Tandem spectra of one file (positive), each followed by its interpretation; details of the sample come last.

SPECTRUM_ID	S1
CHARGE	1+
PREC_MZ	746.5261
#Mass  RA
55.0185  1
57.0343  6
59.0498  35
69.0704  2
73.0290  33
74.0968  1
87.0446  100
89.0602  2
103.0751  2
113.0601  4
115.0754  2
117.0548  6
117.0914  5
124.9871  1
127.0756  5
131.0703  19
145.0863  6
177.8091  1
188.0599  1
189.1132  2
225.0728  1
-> Best ion formula, uncertain: C36H76NO14+. Another ion of the same compound would help confirm this. Confidence 0.64. Retention 542 s.
Assigned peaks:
145.0863: C7H13O3+
131.0703: C6H11O3+
127.0756: C7H11O2+
117.0914: C6H13O2+
117.0548: C5H9O3+
87.0446: C4H7O2+
73.0290: C3H5O2+
59.0498: C3H7O+
57.0343: C3H5O+

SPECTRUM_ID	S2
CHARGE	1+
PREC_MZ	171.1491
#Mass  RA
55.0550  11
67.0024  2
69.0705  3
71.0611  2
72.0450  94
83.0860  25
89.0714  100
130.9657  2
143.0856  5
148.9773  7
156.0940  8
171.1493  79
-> C9H19N2O+; most likely C9H18N2O as [M+H]+. No structure assigned. Confidence 0.90. Retention 534 s.
Assigned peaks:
171.1493: C9H19N2O+ precursor
89.0714: C3H9N2O+ (loss of C6H10)
83.0860: C6H11+ (loss of C3H8N2O)
72.0450: C3H6NO+ (loss of C6H13N)
55.0550: C4H7+
Possible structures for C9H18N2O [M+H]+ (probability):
3-Cyclohexyl-1,1-dimethylurea, CN(C)C(=O)NC1CCCCC1 (0.24)
not listed (0.76)

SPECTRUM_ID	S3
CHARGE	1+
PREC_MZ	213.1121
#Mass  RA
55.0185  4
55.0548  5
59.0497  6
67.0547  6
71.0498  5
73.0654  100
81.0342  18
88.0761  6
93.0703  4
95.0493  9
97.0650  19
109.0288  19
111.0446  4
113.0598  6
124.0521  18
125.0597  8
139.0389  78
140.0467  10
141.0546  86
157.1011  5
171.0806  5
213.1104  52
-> Tentative formulas, best first: C11H17O4+, score 0.86. If right, neutral C11H16O4, [M+H]+. Under C11H17O4+: fragment formulas: 141.0546 C7H9O3+, 139.0389 C7H7O3+, 125.0597 C7H9O2+, 113.0598 C6H9O2+, 111.0446 C6H7O2+, 109.0288 C6H5O2+, 97.0650 C6H9O+, 95.0493 C6H7O+, 93.0703 C7H9+, 81.0342 C5H5O+, 73.0654 C4H9O+, 71.0498 C4H7O+, 67.0547 C5H7+, 59.0497 C3H7O+, 55.0548 C4H7+, 55.0185 C3H3O+. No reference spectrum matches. Retention 546 s.

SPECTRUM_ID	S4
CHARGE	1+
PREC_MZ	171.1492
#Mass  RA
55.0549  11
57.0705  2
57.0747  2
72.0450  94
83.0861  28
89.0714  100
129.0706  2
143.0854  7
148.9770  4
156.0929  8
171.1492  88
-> C9H19N2O+; most likely C9H18N2O as [M+H]+. No structure assigned. Confidence 0.90. Retention 551 s.
Assigned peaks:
171.1492: C9H19N2O+ precursor
89.0714: C3H9N2O+ (loss of C6H10)
83.0861: C6H11+ (loss of C3H8N2O)
72.0450: C3H6NO+ (loss of C6H13N)
55.0549: C4H7+
Possible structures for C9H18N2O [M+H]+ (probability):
3-Cyclohexyl-1,1-dimethylurea, CN(C)C(=O)NC1CCCCC1 (0.24)
not listed (0.76)

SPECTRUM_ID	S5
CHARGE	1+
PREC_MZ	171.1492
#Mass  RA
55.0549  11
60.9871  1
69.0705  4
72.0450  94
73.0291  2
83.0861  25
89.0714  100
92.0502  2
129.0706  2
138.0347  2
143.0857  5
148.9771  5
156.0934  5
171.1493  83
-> C9H19N2O+; most likely C9H18N2O as [M+H]+. No structure assigned. Confidence 0.90. Retention 545 s.
Assigned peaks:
171.1493: C9H19N2O+ precursor
89.0714: C3H9N2O+ (loss of C6H10)
83.0861: C6H11+ (loss of C3H8N2O)
72.0450: C3H6NO+ (loss of C6H13N)
69.0705: C5H9+
55.0549: C4H7+
Possible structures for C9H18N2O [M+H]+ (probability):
3-Cyclohexyl-1,1-dimethylurea, CN(C)C(=O)NC1CCCCC1 (0.24)
not listed (0.76)

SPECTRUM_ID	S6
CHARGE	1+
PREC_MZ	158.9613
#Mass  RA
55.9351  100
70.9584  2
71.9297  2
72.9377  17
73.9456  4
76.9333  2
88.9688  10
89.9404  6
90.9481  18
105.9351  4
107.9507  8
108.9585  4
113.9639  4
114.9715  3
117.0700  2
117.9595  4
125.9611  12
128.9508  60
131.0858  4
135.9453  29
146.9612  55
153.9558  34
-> Likely inorganic or metal-containing ion. Confidence 0.80. Retention 518 s.

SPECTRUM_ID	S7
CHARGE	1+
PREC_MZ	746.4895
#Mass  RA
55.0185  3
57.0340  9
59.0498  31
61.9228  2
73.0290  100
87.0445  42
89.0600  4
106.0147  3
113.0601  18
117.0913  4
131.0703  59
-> Best ion formula, uncertain: C35H72NO15+. Confidence 0.51. Retention 538 s.
Assigned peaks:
131.0703: C6H11O3+
117.0913: C6H13O2+
113.0601: C6H9O2+
89.0600: C4H9O2+
87.0445: C4H7O2+
73.0290: C3H5O2+
59.0498: C3H7O+
57.0340: C3H5O+

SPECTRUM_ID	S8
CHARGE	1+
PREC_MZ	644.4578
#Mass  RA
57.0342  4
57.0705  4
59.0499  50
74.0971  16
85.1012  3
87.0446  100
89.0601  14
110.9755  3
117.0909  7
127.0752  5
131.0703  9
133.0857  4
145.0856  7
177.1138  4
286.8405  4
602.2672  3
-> Best ion formula, uncertain: C31H66NO12+. Confidence 0.66. Retention 514 s.
Assigned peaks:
145.0856: C7H13O3+
133.0857: C6H13O3+
131.0703: C6H11O3+
127.0752: C7H11O2+
117.0909: C6H13O2+
89.0601: C4H9O2+
87.0446: C4H7O2+
59.0499: C3H7O+
57.0705: C4H9+
57.0342: C3H5O+

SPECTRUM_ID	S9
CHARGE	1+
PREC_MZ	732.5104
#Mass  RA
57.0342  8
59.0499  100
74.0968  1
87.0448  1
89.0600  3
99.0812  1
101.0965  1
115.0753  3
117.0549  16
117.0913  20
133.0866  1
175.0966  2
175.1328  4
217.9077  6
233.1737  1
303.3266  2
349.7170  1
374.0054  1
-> Best ion formula, uncertain: C35H74NO14+. Confidence 0.57. Retention 549 s.
Assigned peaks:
117.0913: C6H13O2+
117.0549: C5H9O3+
59.0499: C3H7O+
57.0342: C3H5O+
Possible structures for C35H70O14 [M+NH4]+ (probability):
CC(O)COC(C)COC(C)COC(C)COC(C)COC(C)COC(C)COC(C)COC(C)COC(C)COC(C)COCC(=O)O (in silico) (0.10)
not listed (0.90)

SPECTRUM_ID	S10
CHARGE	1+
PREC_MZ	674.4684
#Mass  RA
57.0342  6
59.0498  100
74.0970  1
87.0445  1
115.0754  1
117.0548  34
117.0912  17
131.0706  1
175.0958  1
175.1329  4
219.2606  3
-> Best ion formula, uncertain: C32H68NO13+. Confidence 0.67. Retention 514 s.
Assigned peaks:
117.0912: C6H13O2+
117.0548: C5H9O3+
59.0498: C3H7O+
57.0342: C3H5O+
Possible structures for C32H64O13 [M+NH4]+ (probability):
CC(O)COC(C)COC(C)COC(C)COC(C)COC(C)COC(C)COC(C)COC(C)COC(C)COCC(=O)O (in silico) (0.13)
not listed (0.87)

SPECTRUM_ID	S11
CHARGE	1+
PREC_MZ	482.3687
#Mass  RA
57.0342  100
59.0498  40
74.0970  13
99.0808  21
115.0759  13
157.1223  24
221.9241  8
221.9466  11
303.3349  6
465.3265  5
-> C24H52NO8+; most likely C24H48O8 as [M+NH4]+. No structure assigned. Confidence 0.84. Retention 544 s.
Assigned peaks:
157.1223: C9H17O2+
115.0759: C6H11O2+
99.0808: C6H11O+
59.0498: C3H7O+
57.0342: C3H5O+
Possible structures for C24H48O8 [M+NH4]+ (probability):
C=CCOCC(C)OCC(C)OCC(C)OCC(C)OCC(C)OCC(C)OCC(C)O (in silico) (0.22)
not listed (0.78)

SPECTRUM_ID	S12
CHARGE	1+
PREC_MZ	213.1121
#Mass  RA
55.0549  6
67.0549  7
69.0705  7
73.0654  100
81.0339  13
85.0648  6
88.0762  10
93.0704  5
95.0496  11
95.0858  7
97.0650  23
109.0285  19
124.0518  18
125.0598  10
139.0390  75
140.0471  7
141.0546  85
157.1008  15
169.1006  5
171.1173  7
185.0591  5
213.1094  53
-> Low-mass fragments fit 141.0546 C7H9O3+, 139.0390 C7H7O3+, 125.0598 C7H9O2+, 109.0285 C6H5O2+, 97.0650 C6H9O+, 95.0858 C7H11+, 95.0496 C6H7O+, 93.0704 C7H9+, 88.0762 C4H10NO+, 85.0648 C5H9O+, 81.0339 C5H5O+, 73.0654 C4H9O+, 69.0705 C5H9+, 67.0549 C5H7+. No confident formula. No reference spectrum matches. Retention 540 s.

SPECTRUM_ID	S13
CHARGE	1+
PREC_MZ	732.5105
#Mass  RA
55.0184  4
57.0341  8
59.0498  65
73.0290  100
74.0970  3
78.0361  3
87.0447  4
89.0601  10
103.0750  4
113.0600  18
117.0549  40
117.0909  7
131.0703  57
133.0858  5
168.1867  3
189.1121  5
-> Best ion formula, uncertain: C35H74NO14+. The call may need more than this one scan. Confidence 0.53. Retention 523 s.
Assigned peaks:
189.1121: C9H17O4+
133.0858: C6H13O3+
131.0703: C6H11O3+
117.0909: C6H13O2+
117.0549: C5H9O3+
113.0600: C6H9O2+
89.0601: C4H9O2+
73.0290: C3H5O2+
59.0498: C3H7O+
57.0341: C3H5O+

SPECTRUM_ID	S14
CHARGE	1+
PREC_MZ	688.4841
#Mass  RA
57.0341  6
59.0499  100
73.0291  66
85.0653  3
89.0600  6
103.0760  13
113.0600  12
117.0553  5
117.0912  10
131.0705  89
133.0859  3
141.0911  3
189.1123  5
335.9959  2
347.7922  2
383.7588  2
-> Tentatively CC(O)COC(C)COC(C)COC(C)COC(C)COC(C)COC(C)COC(C)COC(C)COC(C)COCCC(=O)O (C33H66O13, [M+NH4]+). Confidence 0.67. Retention 528 s.
Assigned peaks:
189.1123: C9H17O4+
131.0705: C6H11O3+
117.0912: C6H13O2+
117.0553: C5H9O3+
113.0600: C6H9O2+
103.0760: C5H11O2+
89.0600: C4H9O2+
73.0291: C3H5O2+
59.0499: C3H7O+
57.0341: C3H5O+
Possible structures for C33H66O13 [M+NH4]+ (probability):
CC(O)COC(C)COC(C)COC(C)COC(C)COC(C)COC(C)COC(C)COC(C)COC(C)COCCC(=O)O (0.67)
not listed (0.33)

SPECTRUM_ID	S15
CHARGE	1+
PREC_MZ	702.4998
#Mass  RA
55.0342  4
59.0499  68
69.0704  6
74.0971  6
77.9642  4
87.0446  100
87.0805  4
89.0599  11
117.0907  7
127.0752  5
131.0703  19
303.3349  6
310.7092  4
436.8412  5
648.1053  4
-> C34H72NO13+; most likely C34H68O13 as [M+NH4]+. No structure assigned. Confidence 0.81. Retention 548 s.
Assigned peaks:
131.0703: C6H11O3+
127.0752: C7H11O2+
117.0907: C6H13O2+
89.0599: C4H9O2+
87.0805: C5H11O+
87.0446: C4H7O2+
69.0704: C5H9+
59.0499: C3H7O+

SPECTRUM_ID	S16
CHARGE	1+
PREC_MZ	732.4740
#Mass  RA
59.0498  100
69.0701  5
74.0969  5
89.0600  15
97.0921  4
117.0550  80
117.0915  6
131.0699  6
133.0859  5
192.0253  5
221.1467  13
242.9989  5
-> Low-mass fragments fit 133.0859 C6H13O3+, 117.0915 C6H13O2+, 117.0550 C5H9O3+, 89.0600 C4H9O2+. No confident formula. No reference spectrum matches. Retention 532 s.

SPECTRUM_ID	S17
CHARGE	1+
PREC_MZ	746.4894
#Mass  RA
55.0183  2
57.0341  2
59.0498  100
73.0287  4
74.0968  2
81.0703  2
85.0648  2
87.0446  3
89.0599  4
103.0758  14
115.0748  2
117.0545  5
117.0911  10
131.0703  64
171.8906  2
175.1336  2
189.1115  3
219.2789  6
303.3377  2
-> Best ion formula, uncertain: C35H72NO15+. Confidence 0.55. Retention 549 s.
Assigned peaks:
131.0703: C6H11O3+
117.0911: C6H13O2+
117.0545: C5H9O3+
103.0758: C5H11O2+
73.0287: C3H5O2+
59.0498: C3H7O+

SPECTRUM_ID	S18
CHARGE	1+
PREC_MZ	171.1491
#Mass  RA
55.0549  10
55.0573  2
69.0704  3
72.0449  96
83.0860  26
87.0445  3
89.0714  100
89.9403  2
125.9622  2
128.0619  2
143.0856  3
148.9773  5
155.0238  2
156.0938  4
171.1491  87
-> C9H19N2O+; most likely C9H18N2O as [M+H]+. No structure assigned. Confidence 0.90. Retention 523 s.
Assigned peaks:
171.1491: C9H19N2O+ precursor
89.0714: C3H9N2O+ (loss of C6H10)
83.0860: C6H11+ (loss of C3H8N2O)
72.0449: C3H6NO+ (loss of C6H13N)
55.0549: C4H7+
Possible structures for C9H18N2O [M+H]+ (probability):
3-Cyclohexyl-1,1-dimethylurea, CN(C)C(=O)NC1CCCCC1 (0.24)
not listed (0.76)

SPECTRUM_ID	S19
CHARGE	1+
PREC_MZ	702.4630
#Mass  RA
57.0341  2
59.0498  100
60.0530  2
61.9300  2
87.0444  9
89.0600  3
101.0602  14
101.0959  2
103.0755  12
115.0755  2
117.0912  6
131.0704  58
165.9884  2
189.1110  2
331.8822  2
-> C33H68NO14+; most likely C33H64O14 as [M+NH4]+. No structure assigned. Confidence 0.90. Retention 535 s.
Assigned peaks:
131.0704: C6H11O3+
117.0912: C6H13O2+
103.0755: C5H11O2+
101.0602: C5H9O2+
87.0444: C4H7O2+
59.0498: C3H7O+

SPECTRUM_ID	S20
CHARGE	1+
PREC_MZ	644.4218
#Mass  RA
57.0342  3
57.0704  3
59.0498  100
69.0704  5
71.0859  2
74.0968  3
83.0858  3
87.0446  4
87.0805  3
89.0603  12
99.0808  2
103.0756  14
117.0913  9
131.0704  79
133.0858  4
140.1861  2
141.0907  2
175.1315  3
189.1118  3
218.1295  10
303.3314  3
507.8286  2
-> C30H62NO13+; most likely C30H58O13 as [M+NH4]+. No structure assigned. Confidence 0.87. Retention 533 s.
Assigned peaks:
131.0704: C6H11O3+
117.0913: C6H13O2+
103.0756: C5H11O2+
89.0603: C4H9O2+
69.0704: C5H9+
59.0498: C3H7O+

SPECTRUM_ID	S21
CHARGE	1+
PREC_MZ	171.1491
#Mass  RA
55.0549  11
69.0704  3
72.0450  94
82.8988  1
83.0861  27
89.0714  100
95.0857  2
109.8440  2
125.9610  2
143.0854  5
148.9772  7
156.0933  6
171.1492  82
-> C9H19N2O+; most likely C9H18N2O as [M+H]+. No structure assigned. Confidence 0.90. Retention 512 s.
Assigned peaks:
171.1492: C9H19N2O+ precursor
89.0714: C3H9N2O+ (loss of C6H10)
83.0861: C6H11+ (loss of C3H8N2O)
72.0450: C3H6NO+ (loss of C6H13N)
55.0549: C4H7+
Possible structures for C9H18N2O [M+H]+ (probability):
3-Cyclohexyl-1,1-dimethylurea, CN(C)C(=O)NC1CCCCC1 (0.24)
not listed (0.76)

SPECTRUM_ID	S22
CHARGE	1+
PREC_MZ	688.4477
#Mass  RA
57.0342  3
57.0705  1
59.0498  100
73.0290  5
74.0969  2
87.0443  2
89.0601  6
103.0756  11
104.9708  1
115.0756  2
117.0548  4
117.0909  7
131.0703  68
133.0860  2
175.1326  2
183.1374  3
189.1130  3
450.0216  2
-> C32H66NO14+; most likely C32H62O14 as [M+NH4]+. No structure assigned. Likely class: Carboxylic acids and derivatives. Confidence 0.89. Retention 518 s.
Assigned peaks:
131.0703: C6H11O3+
117.0909: C6H13O2+
117.0548: C5H9O3+
103.0756: C5H11O2+
89.0601: C4H9O2+
73.0290: C3H5O2+
59.0498: C3H7O+

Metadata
Source given for the study: environmental samples
MS platform: Q Exactive HF
Preparation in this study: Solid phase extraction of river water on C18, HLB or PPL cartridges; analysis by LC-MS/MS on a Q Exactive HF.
Sample metadata: extract: HLB solid phase extraction; material: river water dissolved organic matter
Project: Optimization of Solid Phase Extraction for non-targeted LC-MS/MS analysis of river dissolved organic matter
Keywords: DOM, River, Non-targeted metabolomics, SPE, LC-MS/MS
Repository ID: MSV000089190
